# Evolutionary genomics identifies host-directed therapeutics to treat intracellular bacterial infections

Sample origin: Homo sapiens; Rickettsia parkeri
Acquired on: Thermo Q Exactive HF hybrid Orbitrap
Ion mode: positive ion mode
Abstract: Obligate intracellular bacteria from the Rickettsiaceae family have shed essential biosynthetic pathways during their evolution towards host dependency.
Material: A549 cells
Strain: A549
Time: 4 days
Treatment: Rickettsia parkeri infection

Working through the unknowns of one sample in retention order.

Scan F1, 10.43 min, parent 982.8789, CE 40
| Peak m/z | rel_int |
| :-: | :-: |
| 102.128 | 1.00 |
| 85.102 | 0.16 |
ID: Tentative composition C63H116NO6+. Likely class: Glycerolipids. This scan alone may not settle the call.
Peaks:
85.102 C6H13+

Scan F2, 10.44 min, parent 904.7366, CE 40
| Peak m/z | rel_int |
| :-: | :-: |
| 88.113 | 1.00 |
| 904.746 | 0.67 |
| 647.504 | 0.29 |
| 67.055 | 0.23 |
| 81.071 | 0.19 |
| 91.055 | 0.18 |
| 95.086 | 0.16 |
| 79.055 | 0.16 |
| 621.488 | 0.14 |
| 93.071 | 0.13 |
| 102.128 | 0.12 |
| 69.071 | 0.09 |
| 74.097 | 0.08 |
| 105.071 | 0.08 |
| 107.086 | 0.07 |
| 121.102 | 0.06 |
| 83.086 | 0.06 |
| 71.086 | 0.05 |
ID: By mass alone: 121.102 C9H13+, 107.086 C8H11+, 105.071 C8H9+, 102.128 C6H16N+, 95.086 C7H11+, 93.071 C7H9+, 91.055 C7H7+, 88.113 C5H14N+, 83.086 C6H11+, 81.071 C6H9+, 79.055 C6H7+, 74.097 C4H12N+, 71.086 C5H11+, 69.071 C5H9+, 67.055 C5H7+.

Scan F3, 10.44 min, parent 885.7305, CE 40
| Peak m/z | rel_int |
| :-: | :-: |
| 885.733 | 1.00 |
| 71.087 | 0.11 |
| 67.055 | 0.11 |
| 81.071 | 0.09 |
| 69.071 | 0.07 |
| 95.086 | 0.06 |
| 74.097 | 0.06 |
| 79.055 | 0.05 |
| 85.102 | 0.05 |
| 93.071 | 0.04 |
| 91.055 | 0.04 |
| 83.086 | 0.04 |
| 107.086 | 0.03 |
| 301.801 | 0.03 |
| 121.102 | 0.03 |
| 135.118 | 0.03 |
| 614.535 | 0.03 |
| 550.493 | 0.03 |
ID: Tentative composition C57H98NaO5+. This ion alone may not settle the call.
Peaks:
885.733 C57H98NaO5+ precursor
135.118 C10H15+
121.102 C9H13+
107.086 C8H11+
95.086 C7H11+
93.071 C7H9+
91.055 C7H7+
85.102 C6H13+
83.086 C6H11+
81.071 C6H9+
79.055 C6H7+
71.087 C5H11+
69.071 C5H9+
67.055 C5H7+

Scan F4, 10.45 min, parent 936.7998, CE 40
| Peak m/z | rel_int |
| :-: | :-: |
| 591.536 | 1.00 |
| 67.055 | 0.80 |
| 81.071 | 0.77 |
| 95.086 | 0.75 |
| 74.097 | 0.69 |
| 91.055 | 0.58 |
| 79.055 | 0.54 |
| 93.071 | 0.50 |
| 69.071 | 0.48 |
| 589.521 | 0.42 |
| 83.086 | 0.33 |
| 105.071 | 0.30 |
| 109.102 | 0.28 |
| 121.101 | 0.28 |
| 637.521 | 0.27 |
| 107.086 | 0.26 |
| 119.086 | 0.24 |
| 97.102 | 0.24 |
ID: The ion is C60H106NO6+.
Peaks:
637.521 C42H69O4+
589.521 C38H69O4+
121.101 C9H13+
119.086 C9H11+
109.102 C8H13+
107.086 C8H11+
105.071 C8H9+
97.102 C7H13+
95.086 C7H11+
93.071 C7H9+
91.055 C7H7+
83.086 C6H11+
81.071 C6H9+
79.055 C6H7+
69.071 C5H9+
67.055 C5H7+

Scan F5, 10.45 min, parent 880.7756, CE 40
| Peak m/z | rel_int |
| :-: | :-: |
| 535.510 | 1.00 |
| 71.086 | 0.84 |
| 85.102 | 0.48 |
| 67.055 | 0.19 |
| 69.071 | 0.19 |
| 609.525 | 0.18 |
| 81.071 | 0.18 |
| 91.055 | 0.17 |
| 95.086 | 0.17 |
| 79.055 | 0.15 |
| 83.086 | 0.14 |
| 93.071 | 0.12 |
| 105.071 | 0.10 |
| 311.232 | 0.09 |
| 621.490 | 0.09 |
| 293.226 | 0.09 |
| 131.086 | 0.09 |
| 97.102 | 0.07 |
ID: Tentative composition C57H102NO5+.
Peaks:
131.086 C10H11+
105.071 C8H9+
97.102 C7H13+
95.086 C7H11+
93.071 C7H9+
91.055 C7H7+
85.102 C6H13+
83.086 C6H11+
81.071 C6H9+
79.055 C6H7+
71.086 C5H11+
69.071 C5H9+
67.055 C5H7+

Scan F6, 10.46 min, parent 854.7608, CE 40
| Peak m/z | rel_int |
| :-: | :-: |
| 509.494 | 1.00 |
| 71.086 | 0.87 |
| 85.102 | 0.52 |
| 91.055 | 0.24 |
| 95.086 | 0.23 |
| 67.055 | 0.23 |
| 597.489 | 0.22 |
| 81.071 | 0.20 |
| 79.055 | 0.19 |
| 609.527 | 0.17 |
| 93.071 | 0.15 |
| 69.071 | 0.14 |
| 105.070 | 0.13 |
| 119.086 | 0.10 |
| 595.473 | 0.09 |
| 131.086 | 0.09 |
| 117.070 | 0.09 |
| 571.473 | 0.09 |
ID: The ion is C55H100NO5+. Likely class: Glycerolipids.
Peaks:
609.527 C41H69O3+
131.086 C10H11+
119.086 C9H11+
117.070 C9H9+
105.070 C8H9+
95.086 C7H11+
93.071 C7H9+
91.055 C7H7+
85.102 C6H13+
81.071 C6H9+
79.055 C6H7+
71.086 C5H11+
69.071 C5H9+
67.055 C5H7+

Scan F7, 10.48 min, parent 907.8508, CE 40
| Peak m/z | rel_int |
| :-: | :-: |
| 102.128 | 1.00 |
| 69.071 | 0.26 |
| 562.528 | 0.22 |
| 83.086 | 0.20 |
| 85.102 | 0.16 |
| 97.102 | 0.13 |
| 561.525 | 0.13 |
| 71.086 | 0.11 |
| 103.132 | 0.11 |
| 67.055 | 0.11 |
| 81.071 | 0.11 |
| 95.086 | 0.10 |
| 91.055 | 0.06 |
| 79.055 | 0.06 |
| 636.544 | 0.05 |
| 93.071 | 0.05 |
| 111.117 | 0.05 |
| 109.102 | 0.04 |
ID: Tentative composition C57H112NO6+. What was isolated is the M+1 isotope of that ion. The spectrum may be mixed.

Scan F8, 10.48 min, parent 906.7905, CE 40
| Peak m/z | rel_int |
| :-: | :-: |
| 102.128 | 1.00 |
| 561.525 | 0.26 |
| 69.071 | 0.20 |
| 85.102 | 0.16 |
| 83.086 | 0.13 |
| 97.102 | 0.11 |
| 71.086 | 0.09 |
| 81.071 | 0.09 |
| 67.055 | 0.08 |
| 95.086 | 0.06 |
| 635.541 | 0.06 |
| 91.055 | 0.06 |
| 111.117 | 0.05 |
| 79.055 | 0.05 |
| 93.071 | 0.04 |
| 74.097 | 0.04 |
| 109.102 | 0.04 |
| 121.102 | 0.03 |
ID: Tentative composition C59H104NO5+.
Peaks:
111.117 C8H15+
97.102 C7H13+
95.086 C7H11+
93.071 C7H9+
91.055 C7H7+
85.102 C6H13+
83.086 C6H11+
81.071 C6H9+
79.055 C6H7+
71.086 C5H11+
69.071 C5H9+
67.055 C5H7+

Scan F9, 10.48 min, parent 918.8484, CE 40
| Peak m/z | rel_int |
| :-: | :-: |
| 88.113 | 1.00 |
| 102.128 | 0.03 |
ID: Tentative composition C58H112NO6+. Likely class: Glycerolipids.

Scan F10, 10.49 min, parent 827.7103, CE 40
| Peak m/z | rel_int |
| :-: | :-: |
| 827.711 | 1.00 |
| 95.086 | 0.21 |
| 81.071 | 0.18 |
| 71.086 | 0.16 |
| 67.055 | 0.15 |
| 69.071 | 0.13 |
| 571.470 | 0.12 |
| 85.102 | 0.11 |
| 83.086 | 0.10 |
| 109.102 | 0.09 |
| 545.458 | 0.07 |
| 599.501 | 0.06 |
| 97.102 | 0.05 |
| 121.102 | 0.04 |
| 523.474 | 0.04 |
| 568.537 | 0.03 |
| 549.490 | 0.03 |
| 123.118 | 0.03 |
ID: Likely formula C51H96O6 ([M+Na]+, ion C51H96NaO6+).
Peaks:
827.711 C51H96NaO6+ precursor
545.458 C33H62NaO4+
123.118 C9H15+
121.102 C9H13+
109.102 C8H13+
97.102 C7H13+
95.086 C7H11+
85.102 C6H13+
83.086 C6H11+
81.071 C6H9+
71.086 C5H11+
69.071 C5H9+
67.055 C5H7+

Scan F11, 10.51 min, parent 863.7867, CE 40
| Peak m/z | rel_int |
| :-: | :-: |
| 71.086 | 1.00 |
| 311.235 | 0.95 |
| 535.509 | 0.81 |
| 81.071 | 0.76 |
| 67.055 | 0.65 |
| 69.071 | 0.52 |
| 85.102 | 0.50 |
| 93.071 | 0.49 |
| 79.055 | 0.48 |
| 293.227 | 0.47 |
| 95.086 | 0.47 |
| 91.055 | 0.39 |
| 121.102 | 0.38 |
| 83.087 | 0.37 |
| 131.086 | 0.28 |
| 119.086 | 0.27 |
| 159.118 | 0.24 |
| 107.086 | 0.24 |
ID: The ion is C54H104NO6+. Likely class: Glycerolipids. What was isolated is the M+1 isotope of that ion.

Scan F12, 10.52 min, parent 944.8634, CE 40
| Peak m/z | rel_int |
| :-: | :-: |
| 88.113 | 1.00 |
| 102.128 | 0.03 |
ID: Tentative composition C60H114NO6+.

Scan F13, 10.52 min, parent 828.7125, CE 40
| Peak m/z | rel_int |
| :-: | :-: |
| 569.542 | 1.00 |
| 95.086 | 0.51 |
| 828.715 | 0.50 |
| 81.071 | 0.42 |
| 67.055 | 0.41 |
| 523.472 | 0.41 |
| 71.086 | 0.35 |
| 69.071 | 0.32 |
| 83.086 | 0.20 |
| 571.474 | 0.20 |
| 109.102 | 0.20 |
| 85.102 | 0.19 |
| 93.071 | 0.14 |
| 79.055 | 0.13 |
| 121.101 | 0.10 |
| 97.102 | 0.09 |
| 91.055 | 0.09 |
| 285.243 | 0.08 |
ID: The ion is C51H96NaO6+. Likely class: Glycerolipids. What was isolated is the M+1 isotope of that ion.

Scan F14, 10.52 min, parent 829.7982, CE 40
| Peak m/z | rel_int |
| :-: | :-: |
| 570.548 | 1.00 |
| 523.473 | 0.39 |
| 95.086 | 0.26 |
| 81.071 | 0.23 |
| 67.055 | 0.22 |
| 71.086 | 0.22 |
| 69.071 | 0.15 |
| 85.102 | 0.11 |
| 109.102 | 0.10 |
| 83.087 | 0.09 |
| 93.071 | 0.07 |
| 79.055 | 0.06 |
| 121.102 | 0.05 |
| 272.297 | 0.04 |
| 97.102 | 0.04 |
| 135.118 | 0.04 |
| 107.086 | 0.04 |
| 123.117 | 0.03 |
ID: By mass alone: 121.102 C9H13+, 109.102 C8H13+, 95.086 C7H11+, 93.071 C7H9+, 85.102 C6H13+, 83.087 C6H11+, 81.071 C6H9+, 79.055 C6H7+, 71.086 C5H11+, 69.071 C5H9+, 67.055 C5H7+.

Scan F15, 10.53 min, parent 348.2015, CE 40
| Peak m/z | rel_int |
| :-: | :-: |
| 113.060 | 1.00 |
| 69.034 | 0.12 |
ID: Tentatively Tetraethylene glycol dimethacrylate, C=C(C)C(=O)OCCOCCOCCOCCOC(=O)C(=C)C or a related isomer (C16H26O7, [M+NH4]+).
Peaks:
113.060 C6H9O2+
69.034 C4H5O+
Ranked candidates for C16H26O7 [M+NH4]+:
Tetraethylene glycol dimethacrylate, C=C(C)C(=O)OCCOCCOCCOCCOC(=O)C(=C)C: 0.40
CC=CC(=O)OCCOCCOCCOCCOC(=O)C=CC: 0.03
other: 0.57
